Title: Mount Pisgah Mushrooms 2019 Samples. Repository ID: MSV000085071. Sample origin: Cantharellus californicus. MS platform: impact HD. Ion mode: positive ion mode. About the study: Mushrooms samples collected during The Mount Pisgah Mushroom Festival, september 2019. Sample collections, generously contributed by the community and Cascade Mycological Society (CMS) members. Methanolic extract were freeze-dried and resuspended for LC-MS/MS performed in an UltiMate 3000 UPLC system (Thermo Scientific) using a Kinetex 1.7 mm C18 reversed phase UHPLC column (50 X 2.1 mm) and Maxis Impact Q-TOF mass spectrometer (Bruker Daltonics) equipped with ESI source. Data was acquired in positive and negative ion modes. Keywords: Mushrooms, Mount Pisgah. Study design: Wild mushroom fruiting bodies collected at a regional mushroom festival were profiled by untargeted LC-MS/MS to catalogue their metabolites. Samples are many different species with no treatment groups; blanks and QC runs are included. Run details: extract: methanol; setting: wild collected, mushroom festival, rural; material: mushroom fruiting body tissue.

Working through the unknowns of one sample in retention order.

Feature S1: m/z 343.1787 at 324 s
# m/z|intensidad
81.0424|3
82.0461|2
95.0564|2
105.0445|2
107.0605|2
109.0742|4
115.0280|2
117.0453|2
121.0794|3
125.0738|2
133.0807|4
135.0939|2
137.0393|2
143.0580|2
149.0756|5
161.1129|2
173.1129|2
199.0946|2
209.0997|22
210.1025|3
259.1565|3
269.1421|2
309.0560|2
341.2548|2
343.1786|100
Low-mass fragments fit 107.0605 C6H7N2+, 105.0445 C6H5N2+.

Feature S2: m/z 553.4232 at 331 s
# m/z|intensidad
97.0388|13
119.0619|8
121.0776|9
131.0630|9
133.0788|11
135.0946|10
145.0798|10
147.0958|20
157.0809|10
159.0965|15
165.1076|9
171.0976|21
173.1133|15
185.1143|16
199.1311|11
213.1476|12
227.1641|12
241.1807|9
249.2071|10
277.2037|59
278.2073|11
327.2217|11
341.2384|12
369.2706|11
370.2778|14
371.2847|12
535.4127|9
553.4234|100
Losses from the precursor: H2O to 535.4127. Low-mass fragments fit 97.0388 C4H5N2O+.

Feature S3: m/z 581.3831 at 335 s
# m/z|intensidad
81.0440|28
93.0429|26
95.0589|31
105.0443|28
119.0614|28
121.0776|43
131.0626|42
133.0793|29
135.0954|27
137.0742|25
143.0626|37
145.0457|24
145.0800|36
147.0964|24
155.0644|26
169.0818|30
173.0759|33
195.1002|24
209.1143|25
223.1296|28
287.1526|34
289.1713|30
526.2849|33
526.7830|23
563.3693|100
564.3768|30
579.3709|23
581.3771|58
Losses from the precursor: H2O to 563.3693. Low-mass fragments fit 105.0443 C6H5N2+, 81.0440 C4H5N2+.
